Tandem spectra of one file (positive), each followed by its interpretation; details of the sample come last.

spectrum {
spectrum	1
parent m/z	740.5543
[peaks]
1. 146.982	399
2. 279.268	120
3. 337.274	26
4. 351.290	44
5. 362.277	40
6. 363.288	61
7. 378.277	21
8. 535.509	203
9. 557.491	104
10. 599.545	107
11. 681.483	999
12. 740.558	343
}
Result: Likely formula C40H80NO7P ([M+Na]+, ion C40H80NNaO7P+). Class: Glycerophospholipids. Confidence 0.86. Retention time: 57.3 min.
Peak formulas, by exact mass: 146.982 = C2H5NaO4P+ | 279.268 = C19H35O+ | 351.290 = C22H39O3+ | 535.509 = C35H67O3+ | 557.491 = C35H66NaO3+ | 681.483 = C37H71NaO7P+ (loss of C3H9N) | 740.558 = C40H80NNaO7P+ precursor

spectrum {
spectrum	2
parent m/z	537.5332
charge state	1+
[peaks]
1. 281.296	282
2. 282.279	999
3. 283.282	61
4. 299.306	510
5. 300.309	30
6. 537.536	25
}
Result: [M+H]+ of C34H68N2O2; a weak lead is N-[2-(hexadecanoylamino)ethyl]hexadecanamide, CCCCCCCCCCCCCCCC(=O)NCCNC(=O)CCCCCCCCCCCCCCC or something close to it. Class: Fatty Acyls. Confidence 0.68. Retention time: 57.4 min.
Peak formulas, by exact mass: 281.296 = C18H37N2+ | 282.279 = C18H36NO+ | 299.306 = C18H39N2O+ | 537.536 = C34H69N2O2+ precursor
Chance of each structure for C34H68N2O2 [M+H]+: N-[2-(hexadecanoylamino)ethyl]hexadecanamide, CCCCCCCCCCCCCCCC(=O)NCCNC(=O)CCCCCCCCCCCCCCC: 68% | not listed: 32%

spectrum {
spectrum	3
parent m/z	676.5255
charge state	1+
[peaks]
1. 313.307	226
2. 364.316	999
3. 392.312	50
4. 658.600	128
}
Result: The ion is C37H75NO7P+. A better scan would help confirm this. Much of the strong signal is not assigned to this ion. Retention time: 57.5 min.

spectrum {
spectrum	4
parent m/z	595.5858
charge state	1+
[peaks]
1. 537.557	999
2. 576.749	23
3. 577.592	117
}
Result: Likely inorganic or metal-containing ion. Confidence 0.65. Retention time: 57.5 min.

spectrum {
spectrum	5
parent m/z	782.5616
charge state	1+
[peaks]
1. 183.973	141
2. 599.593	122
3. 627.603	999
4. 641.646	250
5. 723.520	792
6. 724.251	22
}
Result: The ion is C42H82NNaO8P+. Class: Glycerophospholipids. A better scan would help confirm this. Confidence 0.90. Retention time: 57.5 min.
Peak formulas, by exact mass: 627.603 = C41H80NaO2+

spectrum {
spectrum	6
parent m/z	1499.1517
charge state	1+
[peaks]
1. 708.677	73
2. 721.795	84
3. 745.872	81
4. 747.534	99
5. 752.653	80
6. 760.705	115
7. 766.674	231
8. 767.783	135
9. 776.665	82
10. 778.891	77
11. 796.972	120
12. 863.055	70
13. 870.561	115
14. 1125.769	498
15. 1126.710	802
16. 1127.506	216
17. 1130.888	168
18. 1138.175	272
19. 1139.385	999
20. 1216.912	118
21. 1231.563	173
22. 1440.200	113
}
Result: Tentative composition C82H164NO17P2+. What was isolated is the M+2 isotope of that ion. Retention time: 57.5 min.

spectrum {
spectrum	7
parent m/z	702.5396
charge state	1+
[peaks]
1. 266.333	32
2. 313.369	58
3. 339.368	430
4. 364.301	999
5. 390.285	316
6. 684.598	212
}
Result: Likely formula C39H76NO7P ([M+H]+, ion C39H77NO7P+). Class: Glycerophospholipids. A better scan would help confirm this. Confidence 0.81. Retention time: 57.6 min.
Peak formulas, by exact mass: 364.301 = C26H38N+

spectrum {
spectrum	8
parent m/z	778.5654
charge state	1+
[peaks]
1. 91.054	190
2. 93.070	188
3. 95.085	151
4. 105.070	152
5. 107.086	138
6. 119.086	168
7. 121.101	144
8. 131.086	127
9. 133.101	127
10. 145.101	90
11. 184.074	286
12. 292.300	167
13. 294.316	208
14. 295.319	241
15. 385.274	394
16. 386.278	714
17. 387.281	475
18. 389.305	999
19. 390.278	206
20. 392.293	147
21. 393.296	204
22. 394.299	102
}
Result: Fragments with one fitting formula: 145.101 C11H13+, 133.101 C10H13+, 131.086 C10H11+, 121.101 C9H13+, 119.086 C9H11+, 107.086 C8H11+, 105.070 C8H9+, 95.085 C7H11+, 93.070 C7H9+, 91.054 C7H7+. Retention time: 57.7 min.

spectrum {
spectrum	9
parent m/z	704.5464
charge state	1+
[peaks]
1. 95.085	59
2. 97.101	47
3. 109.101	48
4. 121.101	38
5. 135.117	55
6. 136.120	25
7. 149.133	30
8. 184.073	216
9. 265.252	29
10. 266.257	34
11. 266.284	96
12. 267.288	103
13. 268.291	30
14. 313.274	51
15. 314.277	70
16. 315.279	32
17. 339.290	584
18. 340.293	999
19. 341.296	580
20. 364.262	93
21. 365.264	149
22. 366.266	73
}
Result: Tentative composition C39H77NO7P+. What was isolated is the M+2 isotope of that ion. Retention time: 57.7 min.

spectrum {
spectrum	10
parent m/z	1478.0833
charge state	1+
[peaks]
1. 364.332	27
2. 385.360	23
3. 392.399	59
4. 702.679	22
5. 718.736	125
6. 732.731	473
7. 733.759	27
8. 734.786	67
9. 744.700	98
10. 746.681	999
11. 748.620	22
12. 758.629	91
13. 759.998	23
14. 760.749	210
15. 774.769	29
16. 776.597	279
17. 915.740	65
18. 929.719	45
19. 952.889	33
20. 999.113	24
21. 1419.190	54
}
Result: Tentative composition C82H156N2NaO14P2+. Another ion of the same compound would help confirm this. Much of the strong signal is not assigned to this ion. Retention time: 57.7 min.

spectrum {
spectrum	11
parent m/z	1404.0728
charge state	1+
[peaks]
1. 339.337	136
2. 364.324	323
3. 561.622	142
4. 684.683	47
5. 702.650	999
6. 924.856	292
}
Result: Tentative composition C78H153N2O14P2+. Another ion of the same compound would help confirm this. Much of the strong signal is not assigned to this ion. Retention time: 57.8 min.

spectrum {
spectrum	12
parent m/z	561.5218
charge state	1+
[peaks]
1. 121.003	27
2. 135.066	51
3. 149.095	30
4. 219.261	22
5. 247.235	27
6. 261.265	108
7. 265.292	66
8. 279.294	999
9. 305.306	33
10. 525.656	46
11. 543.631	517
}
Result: Tentative composition C37H69O3+. A better scan would help confirm this. Much of the strong signal is not assigned to this ion. Retention time: 57.8 min.

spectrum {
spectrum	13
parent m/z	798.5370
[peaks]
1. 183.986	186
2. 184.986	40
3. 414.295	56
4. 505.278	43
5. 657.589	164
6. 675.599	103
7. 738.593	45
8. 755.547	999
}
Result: Tentative composition C45H78NNaO7P+. A better scan would help confirm this. Much of the strong signal is not assigned to this ion. Retention time: 57.9 min.

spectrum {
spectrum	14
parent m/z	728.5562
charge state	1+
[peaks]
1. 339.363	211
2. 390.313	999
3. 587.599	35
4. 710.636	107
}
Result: A weak lead: PE 36:1, C41H80NO8P, [M+H-H2O]+. A better scan would help confirm this. Confidence 0.70. Retention time: 57.9 min.
Peak formulas, by exact mass: 339.363 = C23H47O+ | 390.313 = C21H45NO3P+

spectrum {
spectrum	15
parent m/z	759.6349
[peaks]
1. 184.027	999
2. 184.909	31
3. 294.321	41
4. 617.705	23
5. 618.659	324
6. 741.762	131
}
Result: Tentative composition C43H88N2O6P+. A better scan would help confirm this. Retention time: 58.0 min.

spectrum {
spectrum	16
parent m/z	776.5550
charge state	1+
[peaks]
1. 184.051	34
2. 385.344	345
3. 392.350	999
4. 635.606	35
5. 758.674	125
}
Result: The ion is C45H79NO7P+. A better scan would help confirm this. Retention time: 58.0 min.

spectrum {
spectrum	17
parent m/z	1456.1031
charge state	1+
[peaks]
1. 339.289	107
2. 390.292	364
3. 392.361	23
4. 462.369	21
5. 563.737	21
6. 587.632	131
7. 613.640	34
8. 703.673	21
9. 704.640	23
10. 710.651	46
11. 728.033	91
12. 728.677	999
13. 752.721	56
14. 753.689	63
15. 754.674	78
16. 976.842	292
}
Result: Tentative composition C82H157N2O14P2+. Another ion of the same compound would help confirm this. Much of the strong signal is not assigned to this ion. Retention time: 58.1 min.

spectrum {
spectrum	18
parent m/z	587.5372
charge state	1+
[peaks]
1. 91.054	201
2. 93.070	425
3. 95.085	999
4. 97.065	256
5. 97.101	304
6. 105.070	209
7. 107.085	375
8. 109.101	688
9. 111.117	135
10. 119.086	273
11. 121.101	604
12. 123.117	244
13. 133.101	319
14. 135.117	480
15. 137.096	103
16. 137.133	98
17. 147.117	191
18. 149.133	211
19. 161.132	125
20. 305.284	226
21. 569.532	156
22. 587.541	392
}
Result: Tentative composition C39H71O3+. Confidence 0.71. Retention time: 58.1 min.
Peak formulas, by exact mass: 91.054 = C7H7+ | 93.070 = C7H9+ | 95.085 = C7H11+ | 97.065 = C6H9O+ | 97.101 = C7H13+ | 105.070 = C8H9+ | 107.085 = C8H11+ | 109.101 = C8H13+ | 111.117 = C8H15+ | 119.086 = C9H11+ | 121.101 = C9H13+ | 123.117 = C9H15+ | 133.101 = C10H13+ | 135.117 = C10H15+ | 137.096 = C9H13O+ | 137.133 = C10H17+ | 147.117 = C11H15+ | 149.133 = C11H17+ | 161.132 = C12H17+ | 305.284 = C21H37O+ | 569.532 = C39H69O2+ (loss of H2O) | 587.541 = C39H71O3+ precursor

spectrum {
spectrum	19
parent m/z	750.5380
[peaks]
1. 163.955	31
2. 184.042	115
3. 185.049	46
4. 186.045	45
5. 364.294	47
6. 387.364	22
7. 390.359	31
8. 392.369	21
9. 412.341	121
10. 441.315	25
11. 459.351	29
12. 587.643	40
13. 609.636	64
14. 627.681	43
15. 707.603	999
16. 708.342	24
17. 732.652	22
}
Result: Tentative composition C41H78NNaO7P+. Another ion of the same compound would help confirm this. Much of the strong signal is not assigned to this ion. Retention time: 58.1 min.

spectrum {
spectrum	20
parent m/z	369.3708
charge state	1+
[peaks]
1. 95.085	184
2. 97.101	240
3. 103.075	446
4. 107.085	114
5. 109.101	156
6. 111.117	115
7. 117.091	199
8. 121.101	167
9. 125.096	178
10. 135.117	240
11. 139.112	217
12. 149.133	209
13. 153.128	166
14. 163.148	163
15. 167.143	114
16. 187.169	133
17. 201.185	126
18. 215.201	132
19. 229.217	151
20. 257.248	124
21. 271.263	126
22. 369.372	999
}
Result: Tentative composition C24H49O2+. Class: Fatty Acyls. Confidence 0.89. Retention time: 58.1 min.
Peak formulas, by exact mass: 95.085 = C7H11+ | 97.101 = C7H13+ | 103.075 = C5H11O2+ | 107.085 = C8H11+ | 109.101 = C8H13+ | 111.117 = C8H15+ | 117.091 = C6H13O2+ | 121.101 = C9H13+ | 125.096 = C8H13O+ | 135.117 = C10H15+ | 139.112 = C9H15O+ | 149.133 = C11H17+ | 153.128 = C10H17O+ | 163.148 = C12H19+ | 167.143 = C11H19O+ | 187.169 = C11H23O2+ | 201.185 = C12H25O2+ | 215.201 = C13H27O2+ | 229.217 = C14H29O2+ | 257.248 = C16H33O2+ | 271.263 = C17H35O2+ (loss of C7H14) | 369.372 = C24H49O2+ precursor

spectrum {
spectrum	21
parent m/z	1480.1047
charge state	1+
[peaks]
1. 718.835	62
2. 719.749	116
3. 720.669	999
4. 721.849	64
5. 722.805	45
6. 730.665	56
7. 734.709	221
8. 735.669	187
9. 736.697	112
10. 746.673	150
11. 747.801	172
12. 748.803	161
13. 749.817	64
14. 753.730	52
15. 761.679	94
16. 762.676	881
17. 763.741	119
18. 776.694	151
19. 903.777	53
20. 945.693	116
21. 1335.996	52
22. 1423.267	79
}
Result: Tentative composition C84H157N2O14P2+. Another ion of the same compound would help confirm this. Much of the strong signal is not assigned to this ion. Retention time: 58.2 min.

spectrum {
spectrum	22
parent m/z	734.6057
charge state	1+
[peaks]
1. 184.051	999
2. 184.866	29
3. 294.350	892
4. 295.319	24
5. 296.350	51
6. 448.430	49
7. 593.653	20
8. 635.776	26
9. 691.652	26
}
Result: Tentative composition C41H85NO7P+. A better scan would help confirm this. Retention time: 58.3 min.

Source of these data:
Sample origin: Homo sapiens
Acquired on: LTQ Orbitrap Velos
Study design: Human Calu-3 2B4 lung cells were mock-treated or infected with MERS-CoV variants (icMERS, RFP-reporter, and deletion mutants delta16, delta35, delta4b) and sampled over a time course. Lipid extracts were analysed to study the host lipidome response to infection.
Method: lipidomics, positive mode
Time: 7 hours
Treatment: mock infection
Material: Calu-3 2B4 cells
Dataset: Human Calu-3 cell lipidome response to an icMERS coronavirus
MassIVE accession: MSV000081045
